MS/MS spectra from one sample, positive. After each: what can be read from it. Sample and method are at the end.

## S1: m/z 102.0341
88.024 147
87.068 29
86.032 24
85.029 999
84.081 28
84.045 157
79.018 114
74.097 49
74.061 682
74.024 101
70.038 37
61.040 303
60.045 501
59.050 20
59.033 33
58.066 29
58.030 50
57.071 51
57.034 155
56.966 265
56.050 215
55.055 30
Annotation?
No formula scored well. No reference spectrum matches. The spectrum may be mixed. Retention 6.7 min. CE 30.

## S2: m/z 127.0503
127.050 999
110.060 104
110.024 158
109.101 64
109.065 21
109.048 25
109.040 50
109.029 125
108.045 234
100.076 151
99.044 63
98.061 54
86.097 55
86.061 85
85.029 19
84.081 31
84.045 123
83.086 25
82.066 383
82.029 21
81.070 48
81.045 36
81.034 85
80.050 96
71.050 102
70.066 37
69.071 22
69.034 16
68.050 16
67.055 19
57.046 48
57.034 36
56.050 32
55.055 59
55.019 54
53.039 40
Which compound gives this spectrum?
C5H7N2O2+; most likely C5H6N2O2 as [M+H]+. No structure assigned. The spectrum may be mixed. Retention 6.7 min. CE 30.

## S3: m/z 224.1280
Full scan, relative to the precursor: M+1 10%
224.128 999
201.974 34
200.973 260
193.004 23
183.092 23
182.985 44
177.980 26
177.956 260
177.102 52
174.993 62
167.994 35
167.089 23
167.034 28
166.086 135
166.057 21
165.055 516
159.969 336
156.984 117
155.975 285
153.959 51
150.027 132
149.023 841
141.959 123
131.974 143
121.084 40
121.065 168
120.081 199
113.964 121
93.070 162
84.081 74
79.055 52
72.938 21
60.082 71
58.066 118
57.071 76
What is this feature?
Best ion formula, uncertain: C12H18NO3+. Some main peaks are unassigned, so the spectrum may be mixed. Retention 6.7 min. CE 30.

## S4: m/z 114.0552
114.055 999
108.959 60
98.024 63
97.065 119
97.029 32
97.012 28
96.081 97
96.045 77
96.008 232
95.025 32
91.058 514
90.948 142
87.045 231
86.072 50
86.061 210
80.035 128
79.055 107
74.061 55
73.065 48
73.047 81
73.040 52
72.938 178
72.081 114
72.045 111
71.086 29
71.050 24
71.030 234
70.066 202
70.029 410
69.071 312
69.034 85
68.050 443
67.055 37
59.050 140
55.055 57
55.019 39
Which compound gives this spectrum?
C5H8NO2+; most likely C5H7NO2 as [M+H]+. No structure assigned. The spectrum may be mixed. Retention 6.7 min. CE 30.

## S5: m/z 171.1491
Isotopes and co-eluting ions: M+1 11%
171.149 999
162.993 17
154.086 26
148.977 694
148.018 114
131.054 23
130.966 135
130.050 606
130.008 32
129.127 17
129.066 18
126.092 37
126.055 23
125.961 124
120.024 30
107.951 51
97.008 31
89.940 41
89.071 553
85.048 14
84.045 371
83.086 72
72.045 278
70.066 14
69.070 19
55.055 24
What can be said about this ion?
Best ion formula, uncertain: C9H19N2O+. May be an in-source fragment. Retention 6.7 min. CE 30.

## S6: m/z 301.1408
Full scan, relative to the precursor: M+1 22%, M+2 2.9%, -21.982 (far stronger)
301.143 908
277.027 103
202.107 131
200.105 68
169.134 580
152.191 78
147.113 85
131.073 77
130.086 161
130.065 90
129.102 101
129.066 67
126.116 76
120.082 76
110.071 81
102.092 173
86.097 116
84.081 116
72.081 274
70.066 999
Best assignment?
Fragments with one fitting formula: 169.134 C9H17N2O+, 147.113 C6H15N2O2+, 130.086 C6H12NO2+, 130.065 C9H8N+, 129.102 C6H13N2O+, 129.066 C5H9N2O2+, 110.071 C5H8N3+, 102.092 C5H12NO+, 86.097 C5H12N+, 84.081 C5H10N+, 72.081 C4H10N+, 70.066 C4H8N+. Often a marker: 70.066 (proline immonium); isomers are possible. No formula scored well. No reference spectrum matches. Retention 6.7 min. CE 30.

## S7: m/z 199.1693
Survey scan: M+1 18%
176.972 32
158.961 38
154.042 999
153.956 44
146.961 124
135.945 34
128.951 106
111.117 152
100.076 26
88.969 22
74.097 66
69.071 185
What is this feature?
Ion formula C12H23O2+; adduct and structure open. Some main peaks are unassigned, so the spectrum may be mixed. Retention 6.7 min. CE 30.

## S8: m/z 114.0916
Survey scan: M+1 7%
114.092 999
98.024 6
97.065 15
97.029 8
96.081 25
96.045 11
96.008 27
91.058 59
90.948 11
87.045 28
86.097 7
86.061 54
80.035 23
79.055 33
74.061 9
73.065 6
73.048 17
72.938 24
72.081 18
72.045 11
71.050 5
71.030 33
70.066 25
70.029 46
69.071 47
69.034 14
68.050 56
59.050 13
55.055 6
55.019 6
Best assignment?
C6H12NO+; most likely C6H11NO as [M+H]+. No structure assigned. Confidence 0.75. Retention 7.2 min. CE 30.
Chance of each structure for C6H11NO [M+H]+: 35% Caprolactam, OC1=NCCCCC1; 4% oxepan-2-imine, N=C1CCCCCO1; 4% 4-methyloxan-2-imine, CC1CCOC(=N)C1; 57% not listed
Peak formulas, by exact mass: 55.019 = C3H3O+ (C3H9N lost); 55.055 = C4H7+ (C2H5NO lost); 59.050 = C3H7O+ (C3H5N lost); 68.050 = C4H6N+ (C2H6O lost); 69.034 = C4H5O+ (C2H7N lost); 69.071 = C5H9+ (CH3NO lost); 70.029 = C3H4NO+ (C3H8 lost); 70.066 = C4H8N+ (C2H4O lost); 71.050 = C4H7O+ (C2H5N lost); 72.045 = C3H6NO+ (C3H6 lost); 72.081 = C4H10N+ (C2H2O lost); 73.065 = C4H9O+ (C2H3N lost); 74.061 = C3H8NO+ (C3H4 lost); 79.055 = C6H7+ (H2O + NH3 lost); 86.061 = C4H8NO+ (C2H4 lost); 86.097 = C5H12N+ (CO lost); 96.081 = C6H10N+ (H2O lost); 97.065 = C6H9O+ (NH3 lost); 114.092 = precursor

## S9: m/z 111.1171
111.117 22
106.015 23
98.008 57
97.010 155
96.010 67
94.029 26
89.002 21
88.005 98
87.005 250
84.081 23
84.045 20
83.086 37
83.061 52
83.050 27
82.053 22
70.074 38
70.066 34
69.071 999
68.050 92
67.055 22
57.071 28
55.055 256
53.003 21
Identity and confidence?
Best ion formula, uncertain: C8H15+. Confidence 0.83. The spectrum may be mixed. Retention 7.2 min. CE 30.
Peak formulas, by exact mass: 55.055 = C4H7+ (C4H8 lost); 69.071 = C5H9+ (C3H6 lost); 111.117 = precursor

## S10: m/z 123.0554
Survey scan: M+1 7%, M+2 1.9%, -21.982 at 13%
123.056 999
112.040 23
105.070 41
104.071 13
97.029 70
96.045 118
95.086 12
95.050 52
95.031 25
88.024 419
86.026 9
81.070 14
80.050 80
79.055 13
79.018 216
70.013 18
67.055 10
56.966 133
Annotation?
Ion formula C6H7N2O+; adduct and structure open. This scan alone may not settle the call. Retention 7.2 min. CE 30.

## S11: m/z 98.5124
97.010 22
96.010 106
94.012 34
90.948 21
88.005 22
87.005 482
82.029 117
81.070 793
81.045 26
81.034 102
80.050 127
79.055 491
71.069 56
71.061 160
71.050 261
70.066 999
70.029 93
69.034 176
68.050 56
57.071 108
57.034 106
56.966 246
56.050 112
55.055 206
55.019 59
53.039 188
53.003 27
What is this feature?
No formula scored well. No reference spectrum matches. The spectrum may be mixed. Retention 7.2 min. CE 30.

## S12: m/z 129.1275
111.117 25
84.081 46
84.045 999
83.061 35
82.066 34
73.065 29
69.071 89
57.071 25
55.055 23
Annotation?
Best ion formula, uncertain: C8H17O+. This ion alone may not settle the call. Some main peaks are unassigned, so the spectrum may be mixed. The spectrum may be mixed. Retention 7.2 min. CE 30.

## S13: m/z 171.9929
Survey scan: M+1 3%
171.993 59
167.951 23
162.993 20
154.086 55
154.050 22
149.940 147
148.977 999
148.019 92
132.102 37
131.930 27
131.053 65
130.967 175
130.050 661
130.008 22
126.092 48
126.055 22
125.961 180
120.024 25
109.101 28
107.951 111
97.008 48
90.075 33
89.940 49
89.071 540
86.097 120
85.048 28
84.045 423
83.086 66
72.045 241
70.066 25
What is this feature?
No formula scored well. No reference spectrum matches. Retention 7.2 min. CE 30.

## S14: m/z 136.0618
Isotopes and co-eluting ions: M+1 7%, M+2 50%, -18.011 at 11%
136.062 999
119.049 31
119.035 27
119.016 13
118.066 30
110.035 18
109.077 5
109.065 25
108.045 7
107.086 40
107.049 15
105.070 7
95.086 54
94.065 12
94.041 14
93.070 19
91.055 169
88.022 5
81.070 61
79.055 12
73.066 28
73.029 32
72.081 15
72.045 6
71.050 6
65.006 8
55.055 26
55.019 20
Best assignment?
Best ion formula, uncertain: C5H6N5+. May be an in-source fragment. Retention 7.2 min. CE 30.

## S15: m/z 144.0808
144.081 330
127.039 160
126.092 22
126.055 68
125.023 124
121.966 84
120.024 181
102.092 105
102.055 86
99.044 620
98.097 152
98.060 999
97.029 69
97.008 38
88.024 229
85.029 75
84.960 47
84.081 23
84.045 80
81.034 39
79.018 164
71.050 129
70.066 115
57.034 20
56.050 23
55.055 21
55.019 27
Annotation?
Best ion formula, uncertain: C10H10N+. The call may need more than this one scan. Some main peaks are unassigned, so the spectrum may be mixed. The spectrum may be mixed. Retention 7.2 min. CE 30.

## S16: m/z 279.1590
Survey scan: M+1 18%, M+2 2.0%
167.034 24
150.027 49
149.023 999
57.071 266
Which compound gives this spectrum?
Tentatively Dibutyl phthalate, CCCCOC(=O)c1ccccc1C(=O)OCCCC or a related isomer (C16H22O4, [M+H]+). Class: Benzene and substituted derivatives. Confidence 0.55. Retention 7.2 min. CE 30.
Chance of each structure for C16H22O4 [M+H]+: 55% Dibutyl phthalate, CCCCOC(=O)c1ccccc1C(=O)OCCCC; 11% Diisobutyl phthalate, CC(C)COC(=O)c1ccccc1C(=O)OCC(C)C; 34% not listed
Peak formulas, by exact mass: 57.071 = C4H9+; 149.023 = C8H5O3+

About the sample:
Species: Mus musculus
Instrument: Thermo Q Exactive Orbitrap
Run details: time: day 21 after surgery; method: positive mode; material: kidney; strain: C57BL/6; treatment: sham surgery
Study: The metabolomic resetting effect of FG4592 in AKI to CKD transition-day 21
